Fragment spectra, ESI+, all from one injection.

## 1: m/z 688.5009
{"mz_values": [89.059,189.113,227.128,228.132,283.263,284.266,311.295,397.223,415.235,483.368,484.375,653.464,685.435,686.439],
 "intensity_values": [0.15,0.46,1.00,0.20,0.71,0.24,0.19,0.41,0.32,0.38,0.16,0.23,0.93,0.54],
 "annotation": ["","C9H17O4+","C12H19O4+","","","","C20H39O2+","","C21H35O8+","C28H51O6+","","C37H65O9+ loss of H2O + NH3","",""]}
Interpretation: Ion formula probably C37H70NO10+. RT 492 s.

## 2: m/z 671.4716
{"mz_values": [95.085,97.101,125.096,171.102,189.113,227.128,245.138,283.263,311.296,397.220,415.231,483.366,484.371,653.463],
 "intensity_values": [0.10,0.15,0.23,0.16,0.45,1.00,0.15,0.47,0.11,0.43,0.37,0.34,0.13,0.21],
 "annotation": ["C7H11+","C7H13+","C8H13O+","C9H15O3+","C9H17O4+","C12H19O4+","C12H21O5+","","C20H39O2+","C21H33O7+","C21H35O8+","C28H51O6+ loss of C9H16O4","","C37H65O9+ loss of H2O"]}
Interpretation: Ion formula probably C37H67O10+. RT 491 s.

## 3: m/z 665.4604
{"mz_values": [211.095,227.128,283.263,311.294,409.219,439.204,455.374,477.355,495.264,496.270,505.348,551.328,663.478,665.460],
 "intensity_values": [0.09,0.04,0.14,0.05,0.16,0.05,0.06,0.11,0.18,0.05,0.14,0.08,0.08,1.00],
 "annotation": ["C9H16NaO4+","C12H19O4+","","C20H39O2+","C20H34NaO7+","","C27H51O5+","","","","C28H50NaO6+ loss of C8H16O3","","","C36H66NaO9+ precursor"]}
Interpretation: The ion is C36H66NaO9+. (p = 0.92). RT 492 s.

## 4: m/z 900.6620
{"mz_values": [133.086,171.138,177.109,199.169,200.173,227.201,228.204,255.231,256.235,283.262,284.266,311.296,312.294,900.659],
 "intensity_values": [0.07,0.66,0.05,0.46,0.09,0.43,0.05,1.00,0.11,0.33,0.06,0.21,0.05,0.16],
 "annotation": ["C6H13O3+","C10H19O2+","","C12H23O2+","","C14H27O2+","","C16H31O2+","","","","C20H39O2+","","C46H94NO15+ precursor"]}
Interpretation: Ion C46H94NO15+, likely [M+NH4]+ of C46H90O15; structure open. (p = 0.87). RT 500 s.
Structure candidates for C46H90O15 [M+NH4]+, most likely first: 22% CCCCCCCCCCCCCC(=O)OCCOCCOCCOCCOCCOCCOCCOCCOCCOCCOCCOCCOC(=O)CCCCCCC (in silico); 78% none of these

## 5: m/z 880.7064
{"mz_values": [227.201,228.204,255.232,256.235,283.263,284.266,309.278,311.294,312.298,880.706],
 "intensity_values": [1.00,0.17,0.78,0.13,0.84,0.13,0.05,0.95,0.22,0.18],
 "annotation": ["C14H27O2+","","C16H31O2+","","","","C20H37O2+","C20H39O2+","","C48H98NO12+ precursor"]}
Interpretation: [M+NH4]+ of C48H94O12; probably CCCCCCCCCCCCCCCCCC(=O)OCCOCCOCCOCCOCCOCCOCCOCCOCCOC(=O)CCCCCCCCCCC or a near isomer. Likely class: Glycerolipids. (p = 0.72). RT 505 s.
Structure candidates for C48H94O12 [M+NH4]+, most likely first: 72% CCCCCCCCCCCCCCCCCC(=O)OCCOCCOCCOCCOCCOCCOCCOCCOCCOC(=O)CCCCCCCCCCC; 28% none of these

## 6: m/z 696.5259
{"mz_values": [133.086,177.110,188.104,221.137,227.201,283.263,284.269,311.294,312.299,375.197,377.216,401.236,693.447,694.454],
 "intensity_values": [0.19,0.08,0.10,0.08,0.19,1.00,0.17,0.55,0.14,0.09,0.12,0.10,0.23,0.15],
 "annotation": ["C6H13O3+","","","C10H21O5+","C14H27O2+","","","C20H39O2+","","","C18H33O8+","C17H37O10+","",""]}
Interpretation: Ion formula probably C36H74NO11+. (p = 0.56). RT 486 s.
Structure candidates for C36H70O11 [M+NH4]+, most likely first: 14% CCCCCCCCC=CCCCCCCCC(=O)OCCOCCOCCOCCOCCOCCOCCOCCOCCO; 5% CCCCCCCCCCCCCCCC(=O)OCCOCCOCCOCCOCCOCCOCCOCCOC(=O)CCC; 5% CCCCCCCCCCCC(=O)OCCOCCOCCOCCOCCOCCOCCOCCOC(=O)CCCCCCC; 4% C=COCCOCCOCCOCCOCCOCCOCCOCCOCCOC(=O)CCCCCCCCCCCCCCC; 3% CCCCCCCCCCCCCCCC(=O)OCCOCCOCCOCCOCCOCCOCCOCC(=O)OC(C)(C)C; 69% none of these

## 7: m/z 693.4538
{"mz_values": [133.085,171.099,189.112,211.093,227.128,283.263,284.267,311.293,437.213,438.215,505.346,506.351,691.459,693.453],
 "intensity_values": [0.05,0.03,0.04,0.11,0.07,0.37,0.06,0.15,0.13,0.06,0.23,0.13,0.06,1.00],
 "annotation": ["","C7H16NaO3+","C9H17O4+","C9H16NaO4+","C12H19O4+","","","C20H39O2+","C21H34NaO8+","","","","","C37H66NaO10+ precursor"]}
Interpretation: Ion formula probably C37H66NaO10+. RT 490 s.

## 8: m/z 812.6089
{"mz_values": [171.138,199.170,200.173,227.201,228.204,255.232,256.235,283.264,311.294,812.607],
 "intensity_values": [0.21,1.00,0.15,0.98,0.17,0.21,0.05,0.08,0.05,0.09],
 "annotation": ["C10H19O2+","C12H23O2+","","C14H27O2+","","C16H31O2+","","","C20H39O2+","C42H86NO13+ precursor"]}
Interpretation: [M+NH4]+ of C42H82O13; probably CCCCCCCCCCCC(=O)OCCOCCOCCOCCOCCOCCOCCOCCOCCOCCOC(=O)CCCCCCCCC or a near isomer. Likely class: Glycerolipids. (p = 0.75). RT 503 s.
Structure candidates for C42H82O13 [M+NH4]+, most likely first: 75% CCCCCCCCCCCC(=O)OCCOCCOCCOCCOCCOCCOCCOCCOCCOCCOC(=O)CCCCCCCCC; 25% none of these

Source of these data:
Organism: Homo sapiens
Instrument: maXis
Preparation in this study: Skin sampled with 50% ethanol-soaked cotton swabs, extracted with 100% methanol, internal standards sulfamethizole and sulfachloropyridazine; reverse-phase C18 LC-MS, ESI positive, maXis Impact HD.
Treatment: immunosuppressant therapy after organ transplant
Side: Right
Clinical group: transplant recipients, chronic illness
Material: face skin swab
Extract: methanol 100%
Method: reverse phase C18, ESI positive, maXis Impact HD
Time: lab visit
Data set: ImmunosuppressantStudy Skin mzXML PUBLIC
